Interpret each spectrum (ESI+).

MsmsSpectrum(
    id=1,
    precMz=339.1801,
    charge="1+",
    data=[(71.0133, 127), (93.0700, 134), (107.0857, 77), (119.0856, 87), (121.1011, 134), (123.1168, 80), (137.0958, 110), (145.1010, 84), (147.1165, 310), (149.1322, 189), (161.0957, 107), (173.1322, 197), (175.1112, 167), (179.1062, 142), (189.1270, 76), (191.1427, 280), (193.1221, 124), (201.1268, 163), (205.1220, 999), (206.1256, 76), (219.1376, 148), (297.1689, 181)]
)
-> Fragments with one fitting formula: 173.1322 C13H17+, 149.1322 C11H17+, 145.1010 C11H13+, 123.1168 C9H15+, 119.0856 C9H11+, 107.0857 C8H11+, 93.0700 C7H9+, 71.0133 C3H3O2+. RT = 3.3 min

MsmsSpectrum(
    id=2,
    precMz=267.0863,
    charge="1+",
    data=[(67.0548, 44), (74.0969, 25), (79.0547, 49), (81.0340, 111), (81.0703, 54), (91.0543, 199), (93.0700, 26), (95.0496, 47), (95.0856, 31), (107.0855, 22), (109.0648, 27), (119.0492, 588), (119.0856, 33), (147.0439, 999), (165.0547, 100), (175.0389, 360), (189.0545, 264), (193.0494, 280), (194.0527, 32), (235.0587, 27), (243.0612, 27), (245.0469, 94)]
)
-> Fragments with one fitting formula: 91.0543 C7H7+, 81.0703 C6H9+, 81.0340 C5H5O+. Commonly read as 91.0543 (benzyl or tropylium), though other structures fit. RT = 3.3 min

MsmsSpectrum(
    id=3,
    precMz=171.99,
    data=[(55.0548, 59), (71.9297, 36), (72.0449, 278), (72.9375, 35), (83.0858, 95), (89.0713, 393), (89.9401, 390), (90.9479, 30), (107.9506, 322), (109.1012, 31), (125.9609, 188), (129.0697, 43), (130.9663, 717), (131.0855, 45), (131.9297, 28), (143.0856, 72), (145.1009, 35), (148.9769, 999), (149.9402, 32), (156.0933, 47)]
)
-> Likely inorganic or metal-containing ion. RT = 3.3 min

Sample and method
Sample origin: Euphorbiaceae
Acquired on: Q-Exactive Plus
Preparation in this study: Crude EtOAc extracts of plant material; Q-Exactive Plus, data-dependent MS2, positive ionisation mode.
Method: Q-Exactive Plus, ddMS2, positive mode
Extract: ethyl acetate
Setting: New Caledonia
Material: plant crude extract
Data set: New Caledonian Euphorbiaceae part1
